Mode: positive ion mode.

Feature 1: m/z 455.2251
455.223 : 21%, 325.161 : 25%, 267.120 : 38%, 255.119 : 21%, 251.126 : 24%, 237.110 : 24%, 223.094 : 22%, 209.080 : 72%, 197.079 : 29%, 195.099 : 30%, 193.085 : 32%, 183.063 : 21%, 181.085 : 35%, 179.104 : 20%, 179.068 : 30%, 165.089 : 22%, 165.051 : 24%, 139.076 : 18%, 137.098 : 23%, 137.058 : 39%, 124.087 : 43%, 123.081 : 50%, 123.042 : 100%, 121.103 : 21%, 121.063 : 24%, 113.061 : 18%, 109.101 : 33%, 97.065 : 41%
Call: Ion C21H36NaO9+, likely [M+Na]+ of C21H36O9; structure open. A better scan would help confirm this. RT 10.7 min.
Assigned peaks: m/z 97.065 C6H9O+; m/z 109.101 C8H13+; m/z 113.061 C6H9O2+; m/z 121.063 C6H10NaO+; m/z 123.081 C8H11O+; m/z 137.058 C6H10NaO2+; m/z 139.076 C8H11O2+; m/z 165.089 C8H14NaO2+; m/z 179.068 C8H12NaO3+; m/z 179.104 C9H16NaO2+; m/z 181.085 C10H13O3+; m/z 183.063 C7H12NaO4+; m/z 193.085 C9H14NaO3+; m/z 195.099 C9H16NaO3+; m/z 197.079 C8H14NaO4+; m/z 209.080 C9H14NaO4+; m/z 223.094 C10H16NaO4+; m/z 237.110 C11H18NaO4+; m/z 251.126 C12H20NaO4+; m/z 267.120 C12H20NaO5+; m/z 325.161 C15H26NaO6+; m/z 455.223 C21H36NaO9+ precursor

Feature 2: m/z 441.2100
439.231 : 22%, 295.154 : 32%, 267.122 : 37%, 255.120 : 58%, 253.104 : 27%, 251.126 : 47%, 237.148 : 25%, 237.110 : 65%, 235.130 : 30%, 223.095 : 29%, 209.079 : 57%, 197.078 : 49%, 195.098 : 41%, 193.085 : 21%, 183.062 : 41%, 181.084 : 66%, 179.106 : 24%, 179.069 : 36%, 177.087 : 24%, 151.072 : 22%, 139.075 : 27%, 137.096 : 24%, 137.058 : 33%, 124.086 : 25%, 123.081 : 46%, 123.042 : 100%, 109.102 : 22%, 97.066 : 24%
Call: Ion C20H34NaO9+, likely [M+Na]+ of C20H34O9; structure open. A better scan would help confirm this. RT 10.4 min.
Assigned peaks: m/z 97.066 C6H9O+; m/z 109.102 C8H13+; m/z 123.081 C8H11O+; m/z 137.058 C6H10NaO2+; m/z 137.096 C9H13O+; m/z 151.072 C7H12NaO2+; m/z 179.069 C8H12NaO3+; m/z 179.106 C11H15O2+; m/z 181.084 C8H14NaO3+; m/z 193.085 C9H14NaO3+; m/z 197.078 C8H14NaO4+; m/z 209.079 C9H14NaO4+; m/z 223.095 C10H16NaO4+; m/z 235.130 C12H20NaO3+; m/z 237.110 C11H18NaO4+; m/z 237.148 C12H22NaO3+; m/z 251.126 C12H20NaO4+; m/z 253.104 C11H18NaO5+; m/z 255.120 C11H20NaO5+; m/z 267.122 C12H20NaO5+

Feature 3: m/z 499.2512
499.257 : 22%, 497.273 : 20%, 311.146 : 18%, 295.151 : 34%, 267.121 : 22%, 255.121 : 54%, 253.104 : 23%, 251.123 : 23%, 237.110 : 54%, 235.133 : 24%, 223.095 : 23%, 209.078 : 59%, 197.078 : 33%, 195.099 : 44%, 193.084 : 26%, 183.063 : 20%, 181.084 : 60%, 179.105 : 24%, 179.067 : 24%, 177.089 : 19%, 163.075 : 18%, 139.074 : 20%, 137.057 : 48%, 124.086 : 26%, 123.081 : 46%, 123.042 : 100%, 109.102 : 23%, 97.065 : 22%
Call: Ion formula probably C23H40NaO10+. RT 10.5 min.
Assigned peaks: m/z 97.065 C6H9O+; m/z 109.102 C8H13+; m/z 123.081 C8H11O+; m/z 137.057 C6H10NaO2+; m/z 139.074 C6H12NaO2+; m/z 163.075 C10H11O2+; m/z 177.089 C9H14NaO2+; m/z 179.067 C8H12NaO3+; m/z 179.105 C9H16NaO2+; m/z 181.084 C8H14NaO3+; m/z 183.063 C7H12NaO4+; m/z 193.084 C9H14NaO3+; m/z 195.099 C9H16NaO3+; m/z 197.078 C8H14NaO4+; m/z 209.078 C9H14NaO4+; m/z 223.095 C10H16NaO4+; m/z 235.133 C14H19O3+; m/z 237.110 C11H18NaO4+; m/z 253.104 C11H18NaO5+; m/z 255.121 C11H20NaO5+; m/z 267.121 C12H20NaO5+; m/z 295.151 C14H24NaO5+; m/z 311.146 C14H24NaO6+; m/z 499.257 C23H40NaO10+ precursor

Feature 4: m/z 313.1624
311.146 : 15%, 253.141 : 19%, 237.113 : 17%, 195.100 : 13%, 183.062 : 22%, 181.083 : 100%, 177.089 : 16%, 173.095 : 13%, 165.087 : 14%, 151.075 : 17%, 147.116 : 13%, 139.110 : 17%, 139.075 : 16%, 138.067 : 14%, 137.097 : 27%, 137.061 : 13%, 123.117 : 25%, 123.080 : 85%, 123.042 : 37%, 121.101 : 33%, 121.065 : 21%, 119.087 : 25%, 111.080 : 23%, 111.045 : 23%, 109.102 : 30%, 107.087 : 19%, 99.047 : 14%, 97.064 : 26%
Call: Ion formula probably C14H26NaO6+. Another ion of the same compound would help confirm this. RT 10.5 min.
Assigned peaks: m/z 97.064 C6H9O+; m/z 109.102 C8H13+; m/z 111.045 C6H7O2+; m/z 111.080 C7H11O+; m/z 121.065 C8H9O+; m/z 121.101 C9H13+; m/z 123.080 C8H11O+; m/z 123.117 C9H15+; m/z 137.061 C8H9O2+; m/z 137.097 C9H13O+; m/z 138.067 C8H10O2+•; m/z 139.075 C8H11O2+; m/z 139.110 C7H16NaO+; m/z 151.075 C9H11O2+; m/z 177.089 C9H14NaO2+; m/z 181.083 C8H14NaO3+; m/z 183.062 C7H12NaO4+; m/z 195.100 C9H16NaO3+; m/z 253.141 C12H22NaO4+

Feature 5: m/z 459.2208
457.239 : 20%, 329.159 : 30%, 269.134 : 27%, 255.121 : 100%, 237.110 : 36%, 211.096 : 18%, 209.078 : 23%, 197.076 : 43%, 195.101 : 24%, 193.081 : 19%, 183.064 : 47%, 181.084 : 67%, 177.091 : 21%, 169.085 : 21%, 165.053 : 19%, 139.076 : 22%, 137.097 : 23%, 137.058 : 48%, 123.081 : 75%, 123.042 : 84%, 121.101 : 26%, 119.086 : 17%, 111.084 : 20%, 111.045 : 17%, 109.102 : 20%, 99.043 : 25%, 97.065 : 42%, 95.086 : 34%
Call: Ion formula probably C20H36NaO10+. Another ion of the same compound would help confirm this. RT 10.5 min.
Assigned peaks: m/z 95.086 C7H11+; m/z 97.065 C6H9O+; m/z 109.102 C8H13+; m/z 111.045 C6H7O2+; m/z 119.086 C9H11+; m/z 121.101 C9H13+; m/z 123.081 C8H11O+; m/z 137.058 C6H10NaO2+; m/z 137.097 C9H13O+; m/z 139.076 C8H11O2+; m/z 165.053 C7H10NaO3+; m/z 177.091 C11H13O2+; m/z 181.084 C8H14NaO3+; m/z 183.064 C7H12NaO4+; m/z 195.101 C11H15O3+; m/z 211.096 C11H15O4+; m/z 237.110 C11H18NaO4+; m/z 255.121 C11H20NaO5+

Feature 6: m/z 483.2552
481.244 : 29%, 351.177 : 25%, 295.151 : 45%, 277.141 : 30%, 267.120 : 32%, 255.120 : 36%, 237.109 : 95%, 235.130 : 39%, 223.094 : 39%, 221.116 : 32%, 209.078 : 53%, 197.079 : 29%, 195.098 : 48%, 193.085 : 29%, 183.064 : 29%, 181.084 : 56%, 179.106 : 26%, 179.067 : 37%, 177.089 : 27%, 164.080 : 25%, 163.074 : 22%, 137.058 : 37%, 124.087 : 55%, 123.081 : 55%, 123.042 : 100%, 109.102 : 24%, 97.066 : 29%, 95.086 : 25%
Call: Small ions: 124.087 C6H10N3+, 123.081 C8H11O+, 109.102 C8H13+, 95.086 C7H11+. RT 10.5 min.

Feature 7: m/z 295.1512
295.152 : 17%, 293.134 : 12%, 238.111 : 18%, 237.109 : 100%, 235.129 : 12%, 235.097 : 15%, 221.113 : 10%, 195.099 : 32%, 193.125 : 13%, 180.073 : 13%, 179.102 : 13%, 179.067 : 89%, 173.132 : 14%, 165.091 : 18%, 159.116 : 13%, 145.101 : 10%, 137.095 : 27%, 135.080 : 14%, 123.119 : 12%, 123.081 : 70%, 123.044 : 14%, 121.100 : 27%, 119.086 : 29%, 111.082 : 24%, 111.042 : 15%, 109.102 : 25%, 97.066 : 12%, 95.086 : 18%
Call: Ion C14H24NaO5+, likely [M+Na]+ of C14H24O5; structure open. A better scan would help confirm this. RT 10.7 min.
Assigned peaks: m/z 95.086 C7H11+; m/z 97.066 C6H9O+; m/z 109.102 C8H13+; m/z 111.042 C4H8NaO2+; m/z 119.086 C9H11+; m/z 123.081 C8H11O+; m/z 135.080 C9H11O+; m/z 137.095 C7H14NaO+; m/z 145.101 C11H13+; m/z 159.116 C12H15+; m/z 165.091 C10H13O2+; m/z 173.132 C13H17+; m/z 179.067 C8H12NaO3+; m/z 195.099 C9H16NaO3+; m/z 237.109 C11H18NaO4+; m/z 295.152 C14H24NaO5+ precursor

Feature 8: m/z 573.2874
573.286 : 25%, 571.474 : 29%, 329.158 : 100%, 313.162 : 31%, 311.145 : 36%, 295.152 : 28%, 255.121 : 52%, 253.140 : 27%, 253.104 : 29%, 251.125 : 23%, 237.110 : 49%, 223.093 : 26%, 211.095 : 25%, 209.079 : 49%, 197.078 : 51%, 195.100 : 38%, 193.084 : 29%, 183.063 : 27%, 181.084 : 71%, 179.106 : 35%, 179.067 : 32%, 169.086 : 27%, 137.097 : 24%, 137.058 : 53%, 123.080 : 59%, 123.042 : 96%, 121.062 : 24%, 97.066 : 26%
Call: Small ions: 97.066 C6H9O+. Ranked ion formulas (unconfirmed): C26H46NaO12+ (score 0.08, explains 92%). RT 10.6 min.

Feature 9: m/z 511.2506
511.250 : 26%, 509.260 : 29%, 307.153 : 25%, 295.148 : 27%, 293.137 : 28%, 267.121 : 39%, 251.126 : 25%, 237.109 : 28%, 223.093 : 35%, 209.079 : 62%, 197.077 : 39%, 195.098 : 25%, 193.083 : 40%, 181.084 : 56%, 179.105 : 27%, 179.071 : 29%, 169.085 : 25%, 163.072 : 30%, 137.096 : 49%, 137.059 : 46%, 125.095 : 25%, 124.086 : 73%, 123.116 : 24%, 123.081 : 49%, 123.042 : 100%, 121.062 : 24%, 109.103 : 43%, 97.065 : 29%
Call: Small ions: 137.096 C9H13O+, 124.086 C6H10N3+, 123.081 C8H11O+, 97.065 C6H9O+. RT 10.7 min.

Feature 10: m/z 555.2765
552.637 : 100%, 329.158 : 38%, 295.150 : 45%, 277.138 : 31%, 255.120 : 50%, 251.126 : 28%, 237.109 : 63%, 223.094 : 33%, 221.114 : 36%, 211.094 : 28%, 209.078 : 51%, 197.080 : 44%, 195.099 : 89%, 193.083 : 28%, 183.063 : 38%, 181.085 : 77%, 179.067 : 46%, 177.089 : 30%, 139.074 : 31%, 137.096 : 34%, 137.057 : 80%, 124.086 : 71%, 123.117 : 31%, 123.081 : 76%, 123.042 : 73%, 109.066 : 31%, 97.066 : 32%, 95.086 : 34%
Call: Small ions: 124.086 C6H10N3+, 123.117 C9H15+, 109.066 C7H9O+, 97.066 C6H9O+, 95.086 C7H11+. RT 10.9 min.

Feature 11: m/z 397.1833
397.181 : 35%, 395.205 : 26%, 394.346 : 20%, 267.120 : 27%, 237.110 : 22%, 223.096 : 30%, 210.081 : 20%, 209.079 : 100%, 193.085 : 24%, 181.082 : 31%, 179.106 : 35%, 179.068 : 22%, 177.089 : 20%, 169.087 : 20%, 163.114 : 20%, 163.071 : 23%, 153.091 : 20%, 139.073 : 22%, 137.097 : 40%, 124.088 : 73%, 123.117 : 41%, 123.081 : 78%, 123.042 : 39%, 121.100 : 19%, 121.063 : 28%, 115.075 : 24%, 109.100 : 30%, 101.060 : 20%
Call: Small ions: 137.097 C9H13O+, 123.117 C9H15+, 123.081 C8H11O+. Ranked ion formulas (unconfirmed): C18H30NaO8+ (score 0.19, explains 87%). RT 10.9 min.

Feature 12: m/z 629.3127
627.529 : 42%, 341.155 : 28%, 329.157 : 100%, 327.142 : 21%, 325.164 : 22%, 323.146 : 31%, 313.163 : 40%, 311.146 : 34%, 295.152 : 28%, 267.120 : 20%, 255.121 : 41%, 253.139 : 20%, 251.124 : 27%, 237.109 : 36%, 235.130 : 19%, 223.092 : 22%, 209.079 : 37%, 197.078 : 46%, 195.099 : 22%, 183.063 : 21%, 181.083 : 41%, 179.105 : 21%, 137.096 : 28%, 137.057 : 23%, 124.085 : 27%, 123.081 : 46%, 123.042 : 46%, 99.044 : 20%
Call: Small ions: 123.081 C8H11O+, 99.044 C5H7O2+. RT 10.8 min.

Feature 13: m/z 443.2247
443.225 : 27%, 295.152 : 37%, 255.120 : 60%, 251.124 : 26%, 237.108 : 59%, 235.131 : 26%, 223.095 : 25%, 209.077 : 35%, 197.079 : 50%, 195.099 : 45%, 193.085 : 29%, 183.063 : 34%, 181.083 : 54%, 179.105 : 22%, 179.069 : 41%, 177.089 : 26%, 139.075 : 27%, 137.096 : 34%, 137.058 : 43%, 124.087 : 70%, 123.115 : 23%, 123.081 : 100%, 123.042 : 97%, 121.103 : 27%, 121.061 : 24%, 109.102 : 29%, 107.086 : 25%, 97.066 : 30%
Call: Ion formula probably C20H36NaO9+. A better scan would help confirm this. RT 10.6 min.
Assigned peaks: m/z 107.086 C8H11+; m/z 109.102 C8H13+; m/z 123.081 C8H11O+; m/z 137.058 C6H10NaO2+; m/z 137.096 C9H13O+; m/z 139.075 C8H11O2+; m/z 177.089 C9H14NaO2+; m/z 179.069 C8H12NaO3+; m/z 179.105 C9H16NaO2+; m/z 181.083 C8H14NaO3+; m/z 183.063 C7H12NaO4+; m/z 193.085 C9H14NaO3+; m/z 195.099 C9H16NaO3+; m/z 197.079 C8H14NaO4+; m/z 223.095 C10H16NaO4+; m/z 235.131 C12H20NaO3+; m/z 255.120 C11H20NaO5+; m/z 295.152 C14H24NaO5+; m/z 443.225 C20H36NaO9+ precursor

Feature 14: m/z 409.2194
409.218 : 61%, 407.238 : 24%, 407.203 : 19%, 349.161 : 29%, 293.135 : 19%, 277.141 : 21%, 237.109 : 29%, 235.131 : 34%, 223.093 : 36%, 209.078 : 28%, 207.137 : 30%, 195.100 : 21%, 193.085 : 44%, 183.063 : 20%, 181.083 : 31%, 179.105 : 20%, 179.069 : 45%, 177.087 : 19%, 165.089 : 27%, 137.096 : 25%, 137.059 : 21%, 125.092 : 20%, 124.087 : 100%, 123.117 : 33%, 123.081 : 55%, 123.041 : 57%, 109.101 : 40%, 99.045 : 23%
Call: Ion formula probably C20H34NaO7+. This spectrum alone may not be enough to confirm it. RT 10.9 min.
Assigned peaks: m/z 99.045 C5H7O2+; m/z 109.101 C8H13+; m/z 123.081 C8H11O+; m/z 123.117 C9H15+; m/z 137.096 C9H13O+; m/z 165.089 C8H14NaO2+; m/z 179.069 C8H12NaO3+; m/z 179.105 C9H16NaO2+; m/z 181.083 C8H14NaO3+; m/z 183.063 C7H12NaO4+; m/z 193.085 C9H14NaO3+; m/z 195.100 C9H16NaO3+; m/z 207.137 C11H20NaO2+; m/z 209.078 C9H14NaO4+; m/z 235.131 C12H20NaO3+; m/z 237.109 C11H18NaO4+; m/z 277.141 C14H22NaO4+; m/z 293.135 C14H22NaO5+; m/z 349.161 C17H26NaO6+; m/z 409.218 C20H34NaO7+ precursor

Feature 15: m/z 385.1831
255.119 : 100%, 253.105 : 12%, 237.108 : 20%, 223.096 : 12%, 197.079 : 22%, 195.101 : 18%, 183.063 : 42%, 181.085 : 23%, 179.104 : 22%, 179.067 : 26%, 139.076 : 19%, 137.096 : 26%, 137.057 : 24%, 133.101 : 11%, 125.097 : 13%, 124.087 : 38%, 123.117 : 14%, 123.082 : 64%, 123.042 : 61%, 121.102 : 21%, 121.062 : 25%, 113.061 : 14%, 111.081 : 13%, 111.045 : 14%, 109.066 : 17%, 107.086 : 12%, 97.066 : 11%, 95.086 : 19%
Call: Small ions: 139.076 C8H11O2+, 133.101 C10H13+, 125.097 C8H13O+, 124.087 C6H10N3+, 123.117 C9H15+, 121.102 C9H13+, 111.081 C7H11O+, 111.045 C6H7O2+, 107.086 C8H11+, 97.066 C6H9O+, 95.086 C7H11+. RT 10.9 min.

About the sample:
Organism or sample type: Homo sapiens
MS platform: maXis
Extract: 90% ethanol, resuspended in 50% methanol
Material: feces (swab extract)
Method: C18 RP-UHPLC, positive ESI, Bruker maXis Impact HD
Title: feeding study
